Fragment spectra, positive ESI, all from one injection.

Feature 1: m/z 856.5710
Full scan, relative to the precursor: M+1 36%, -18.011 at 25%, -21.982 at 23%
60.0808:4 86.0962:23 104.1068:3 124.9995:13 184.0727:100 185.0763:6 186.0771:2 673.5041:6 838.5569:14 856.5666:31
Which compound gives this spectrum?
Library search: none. No formula scored well. Neutral losses: H2O to 838.5569. Fragments with one fitting formula: 86.0962 C5H12N+. Eluted at 382 s. Energy setting: 32.

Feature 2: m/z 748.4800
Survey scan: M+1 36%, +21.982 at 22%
57.0699:13[C4H9+] 67.0542:9[C5H7+] 69.0698:8[C5H9+] 71.0854:9[C5H11+] 81.0698:18[C6H9+] 83.0854:7[C6H11+] 86.0963:20[C5H12N+] 95.0855:14[C7H11+] 109.1010:8[C8H13+] 111.0437:15[C6H7O2+] 135.1165:7[C10H15+] 137.0593:97[C8H9O2+] 147.1166:7[C11H15+] 161.0958:7[C11H13O+] 184.0729:54[C5H15NO4P+] 203.1794:10[C15H23+] 231.1738:14[C16H23O+] 249.1842:19[C16H25O2+] 277.1794:100[C17H25O3+] 295.1890:13[C17H27O4+] 313.2734:21[C19H37O3+] 320.2228:7[C19H30NO3+] 351.2167:11[C20H31O5+] 565.3867:31 589.4456:73[C36H61O6+] 607.4558:63[C36H63O7+] 689.3820:11 730.4655:31[C38H69NO10P+ loss of H2O]
Which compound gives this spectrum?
Ion formula probably C38H71NO11P+. Eluted at 383 s. Energy setting: 32.

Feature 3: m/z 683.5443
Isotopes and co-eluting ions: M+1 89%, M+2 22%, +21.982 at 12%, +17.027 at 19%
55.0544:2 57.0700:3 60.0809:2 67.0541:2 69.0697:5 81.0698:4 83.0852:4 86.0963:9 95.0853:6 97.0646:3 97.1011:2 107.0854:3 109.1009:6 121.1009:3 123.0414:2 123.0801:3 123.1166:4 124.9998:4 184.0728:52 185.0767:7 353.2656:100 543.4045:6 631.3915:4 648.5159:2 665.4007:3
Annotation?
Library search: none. No formula scored well. Fragments with one fitting formula: 109.1009 C8H13+, 95.0853 C7H11+, 86.0963 C5H12N+, 69.0697 C5H9+. Eluted at 392 s. Energy setting: 32.

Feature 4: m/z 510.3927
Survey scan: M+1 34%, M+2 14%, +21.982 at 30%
60.0808:8[C3H10N+] 86.0963:20[C5H12N+] 104.1068:100[C5H14NO+] 124.9995:12[C2H6O4P+] 184.0728:20[C5H15NO4P+] 510.3912:70[C26H57NO6P+ (precursor)]
Identity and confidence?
Likely formula C26H56NO6P ([M+H]+, ion C26H57NO6P+). Eluted at 399 s. Energy setting: 32.

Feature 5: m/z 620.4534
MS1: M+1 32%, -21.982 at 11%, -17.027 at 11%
57.0700:12[C4H9+] 67.0542:15[C5H7+] 69.0698:19[C5H9+] 71.0854:11[C5H11+] 81.0698:38[C6H9+] 83.0853:10[C6H11+] 95.0489:11[C6H7O+] 95.0854:36[C7H11+] 97.0648:10[C6H9O+] 99.0438:9[C5H7O2+] 109.1010:100[C8H13+] 123.0803:11 127.1114:28[C8H15O+] 137.0957:16[C9H13O+] 175.0752:24[C11H11O2+] 184.0729:21[C9H12O4+•] 185.0966:14[C13H13O+] 195.0362:12 227.1065:13[C15H15O2+] 269.1535:97[C18H21O2+] 287.1636:22[C18H23O3+] 293.1528:10[C20H21O2+] 311.1636:80[C20H23O3+] 329.1744:75[C20H25O4+] 347.1847:31[C20H27O5+] 525.3898:16[C34H53O4+ loss of C2H9NO3] 567.4044:15[C36H55O5+ loss of 2 H2O + NH3] 585.4123:23[C36H57O6+ loss of H2O + NH3]
Which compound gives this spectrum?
Ion formula probably C36H62NO7+. This ion alone may not settle the call. Eluted at 419 s. Energy setting: 32.

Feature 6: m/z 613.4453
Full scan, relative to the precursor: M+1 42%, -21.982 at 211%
55.0544:1[C4H7+] 57.0700:2[C4H9+] 67.0541:2[C5H7+] 69.0698:4[C5H9+] 71.0854:2[C5H11+] 81.0699:2[C6H9+] 83.0854:2[C6H11+] 85.1012:1[C6H13+] 95.0854:3[C7H11+] 97.0648:1[C6H9O+] 97.1009:1[C7H13+] 107.0856:1[C8H11+] 109.0644:1[C7H9O+] 109.1010:5[C8H13+] 111.1169:1[C8H15+] 121.1009:1 123.0415:1[C5H8NaO2+] 123.0803:2 123.1165:2 151.1488:1[C11H19+] 271.1664:1[C16H24NaO2+] 313.2740:1[C19H37O3+] 315.1930:1 357.2030:1[C20H30NaO4+] 571.3543:1 578.5212:2 595.4301:4[C36H60NaO5+ loss of H2O] 613.4435:100[C36H62NaO6+ (precursor)]
Identity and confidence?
Ion formula probably C36H62NaO6+. This ion alone may not settle the call. Eluted at 421 s. Energy setting: 32.

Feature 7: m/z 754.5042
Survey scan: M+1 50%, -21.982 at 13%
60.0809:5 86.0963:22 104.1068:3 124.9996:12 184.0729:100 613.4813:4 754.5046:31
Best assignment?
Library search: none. Candidate ion formulas, none certain: C41H73NO9P+ (95% of fragment height). Fragments with one fitting formula: 86.0963 C5H12N+. Eluted at 423 s. Energy setting: 32.

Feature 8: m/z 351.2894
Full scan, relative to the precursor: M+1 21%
55.0544:3[C4H7+] 57.0700:4[C4H9+] 67.0542:3[C5H7+] 69.0698:8[C5H9+] 71.0854:3[C5H11+] 81.0698:6[C6H9+] 83.0854:5[C6H11+] 93.0698:4[C7H9+] 95.0490:3[C6H7O+] 95.0854:8[C7H11+] 97.0647:2[C6H9O+] 97.1011:2[C7H13+] 107.0854:5[C8H11+] 109.0646:2[C7H9O+] 109.1010:8[C8H13+] 111.0800:2[C7H11O+] 119.0852:2[C9H11+] 121.1008:4 123.0803:3 123.1166:3 135.1162:2[C10H15+] 149.1325:2[C11H17+] 151.1476:2[C11H19+] 163.1476:2[C12H19+] 167.1429:2[C11H19O+] 305.2831:2[C21H37O+ loss of CH2O2] 333.2784:9[C22H37O2+ loss of H2O] 351.2888:100[C22H39O3+ (precursor)]
What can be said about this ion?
Tentatively 3,4-Dimethyl-5-pentyl-2-furanundecanoic acid, CCCCCc1oc(CCCCCCCCCCC(=O)O)c(C)c1C or a related isomer (C22H38O3, [M+H]+). Eluted at 426 s. Energy setting: 32.
Chance of each structure for C22H38O3 [M+H]+: 3,4-Dimethyl-5-pentyl-2-furanundecanoic acid, CCCCCc1oc(CCCCCCCCCCC(=O)O)c(C)c1C 0.62; not listed 0.38

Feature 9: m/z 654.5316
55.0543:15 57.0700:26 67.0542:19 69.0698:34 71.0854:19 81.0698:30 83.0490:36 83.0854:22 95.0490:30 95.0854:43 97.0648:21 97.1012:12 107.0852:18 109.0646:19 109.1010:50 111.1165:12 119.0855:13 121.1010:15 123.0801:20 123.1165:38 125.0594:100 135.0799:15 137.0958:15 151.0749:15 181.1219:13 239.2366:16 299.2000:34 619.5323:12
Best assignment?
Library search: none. Candidate ion formulas, none certain: C38H72NO7+ (100% of fragment height). Under C38H72NO7+: peaks explained: 299.2000 C20H27O2+, 239.2366 C16H31O+, 181.1219 C11H17O2+, 151.0749 C9H11O2+, 137.0958 C9H13O+, 135.0799 C9H11O+, 125.0594 C7H9O2+, 119.0855 C9H11+, 111.1165 C8H15+, 109.1010 C8H13+, 109.0646 C7H9O+, 107.0852 C8H11+, 97.1012 C7H13+, 97.0648 C6H9O+, 95.0854 C7H11+, 95.0490 C6H7O+, 83.0854 C6H11+, 83.0490 C5H7O+, 81.0698 C6H9+, 71.0854 C5H11+, 69.0698 C5H9+, 67.0542 C5H7+, 57.0700 C4H9+, 55.0543 C4H7+. The spectrum may be mixed. Eluted at 439 s. Energy setting: 32.

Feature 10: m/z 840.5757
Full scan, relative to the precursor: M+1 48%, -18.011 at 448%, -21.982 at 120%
60.0808:4[C3H10N+] 86.0963:21[C5H12N+] 104.1069:2 124.9995:12[C2H6O4P+] 184.0728:100[C5H15NO4P+] 185.0761:4 822.5583:4 840.5768:28[C46H83NO10P+ (precursor)]
Annotation?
A weak lead: PS 40:4, C46H82NO10P, [M+H]+. This spectrum alone may not be enough to confirm it. Eluted at 448 s. Energy setting: 32.

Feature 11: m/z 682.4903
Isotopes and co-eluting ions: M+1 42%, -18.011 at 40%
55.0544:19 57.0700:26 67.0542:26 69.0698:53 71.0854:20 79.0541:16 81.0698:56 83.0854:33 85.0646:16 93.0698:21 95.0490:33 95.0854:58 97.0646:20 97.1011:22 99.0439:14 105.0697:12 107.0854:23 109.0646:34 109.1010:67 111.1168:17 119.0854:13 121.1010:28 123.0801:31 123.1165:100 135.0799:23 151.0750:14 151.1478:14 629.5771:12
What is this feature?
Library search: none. Candidate ion formulas, none certain: C38H68NO9+ (100% of fragment height). Under C38H68NO9+: assigned ions: 151.1478 C11H19+, 151.0750 C9H11O2+, 135.0799 C9H11O+, 119.0854 C9H11+, 111.1168 C8H15+, 109.1010 C8H13+, 109.0646 C7H9O+, 107.0854 C8H11+, 105.0697 C8H9+, 99.0439 C5H7O2+, 97.1011 C7H13+, 97.0646 C6H9O+, 95.0854 C7H11+, 95.0490 C6H7O+, 93.0698 C7H9+, 85.0646 C5H9O+, 83.0854 C6H11+, 81.0698 C6H9+, 79.0541 C6H7+, 71.0854 C5H11+, 69.0698 C5H9+, 67.0542 C5H7+, 57.0700 C4H9+, 55.0544 C4H7+. Eluted at 456 s. Energy setting: 32.

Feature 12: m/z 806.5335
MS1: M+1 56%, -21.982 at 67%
60.0808:5[C3H10N+] 67.0542:3 69.0698:2 79.0541:2 81.0697:3 86.0963:21[C5H12N+] 91.0541:3 93.0698:2 95.0854:3 124.9995:13[C2H6O4P+] 184.0728:100[C5H15NO4P+] 185.0764:5 339.2887:3 621.4873:2 647.5043:6 665.5140:9[C43H69O5+]
Annotation?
Ion formula probably C45H77NO9P+. Eluted at 462 s. Energy setting: 32.

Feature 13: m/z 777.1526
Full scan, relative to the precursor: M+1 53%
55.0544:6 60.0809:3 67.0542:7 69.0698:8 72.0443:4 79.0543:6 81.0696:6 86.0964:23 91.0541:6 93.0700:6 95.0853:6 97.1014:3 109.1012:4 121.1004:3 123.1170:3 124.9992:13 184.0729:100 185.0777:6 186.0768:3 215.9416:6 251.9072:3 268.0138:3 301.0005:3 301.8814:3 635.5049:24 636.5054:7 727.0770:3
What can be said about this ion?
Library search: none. No formula scored well. Fragments with one fitting formula: 95.0853 C7H11+, 93.0700 C7H9+, 91.0541 C7H7+, 86.0964 C5H12N+, 81.0696 C6H9+, 79.0543 C6H7+, 69.0698 C5H9+, 67.0542 C5H7+, 55.0544 C4H7+. Eluted at 494 s. Energy setting: 32.

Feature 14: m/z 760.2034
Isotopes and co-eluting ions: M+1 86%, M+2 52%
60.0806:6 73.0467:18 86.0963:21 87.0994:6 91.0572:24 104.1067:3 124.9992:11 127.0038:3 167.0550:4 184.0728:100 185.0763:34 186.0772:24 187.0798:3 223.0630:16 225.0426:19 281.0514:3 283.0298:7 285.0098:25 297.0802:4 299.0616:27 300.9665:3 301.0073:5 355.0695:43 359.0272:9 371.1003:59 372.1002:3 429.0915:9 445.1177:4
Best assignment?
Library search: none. No formula scored well. Fragments with one fitting formula: 86.0963 C5H12N+, 60.0806 C3H10N+. Eluted at 497 s. Energy setting: 32.

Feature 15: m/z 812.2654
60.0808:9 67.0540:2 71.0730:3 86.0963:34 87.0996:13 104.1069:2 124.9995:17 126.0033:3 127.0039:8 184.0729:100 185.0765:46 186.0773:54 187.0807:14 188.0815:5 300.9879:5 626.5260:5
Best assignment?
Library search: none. No formula scored well. Fragments with one fitting formula: 86.0963 C5H12N+, 60.0808 C3H10N+. The spectrum may be mixed. Eluted at 499 s. Energy setting: 32.

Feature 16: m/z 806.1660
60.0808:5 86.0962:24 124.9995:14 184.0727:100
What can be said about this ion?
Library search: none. No formula scored well. Fragments with one fitting formula: 86.0962 C5H12N+, 60.0808 C3H10N+. The spectrum may be mixed. Eluted at 500 s. Energy setting: 32.

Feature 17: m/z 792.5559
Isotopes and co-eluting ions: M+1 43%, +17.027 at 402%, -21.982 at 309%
55.0543:3 57.0700:12[C4H9+] 67.0542:11[C5H7+] 69.0697:4 71.0854:9[C5H11+] 72.0806:41[C4H10N+] 79.0541:9[C6H7+] 81.0697:11[C6H9+] 83.0854:5[C6H11+] 85.1011:6[C6H13+] 86.0963:6[C5H12N+] 91.0541:12[C7H7+] 93.0697:8[C7H9+] 95.0854:11[C7H11+] 105.0697:6[C8H9+] 107.0854:2 109.1010:6[C8H13+] 117.0696:5[C9H9+] 119.0853:4[C9H11+] 124.9996:3 129.0698:2 131.0852:5[C10H11+] 133.1009:2 145.1009:3 170.0573:34 184.0728:31 623.5034:100 624.5068:5
What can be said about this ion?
Ion formula probably C43H80NNaO8P+. Eluted at 501 s. Energy setting: 32.

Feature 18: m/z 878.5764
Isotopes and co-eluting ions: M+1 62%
67.0542:11[C5H7+] 69.0698:7[C5H9+] 71.0855:4 79.0542:4 81.0698:13[C6H9+] 83.0855:5[C6H11+] 86.0964:6 91.0542:3 93.0698:5[C7H9+] 95.0854:13[C7H11+] 97.1010:3 107.0851:4 109.1009:6[C8H13+] 121.1012:4 123.1165:2 124.9997:4 135.1164:3 184.0728:28[C5H15NO4P+] 185.0761:5 601.5182:100[C39H69O4+] 602.5219:9
Best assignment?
Ion formula probably C45H85NO13P+. Eluted at 501 s. Energy setting: 32.

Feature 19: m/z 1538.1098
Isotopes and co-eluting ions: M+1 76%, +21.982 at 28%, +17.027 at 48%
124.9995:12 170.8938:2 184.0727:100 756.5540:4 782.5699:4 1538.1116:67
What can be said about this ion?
Probably PC 34:2, C42H80NO8P, as [2M+Na]+. This ion alone may not settle the call. Eluted at 503 s. Energy setting: 32.

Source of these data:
Organism or sample type: Mus musculus
MS platform: Thermo Q Exactive HF hybrid Orbitrap
Medium: standard chow diet
Material: liver
Dataset: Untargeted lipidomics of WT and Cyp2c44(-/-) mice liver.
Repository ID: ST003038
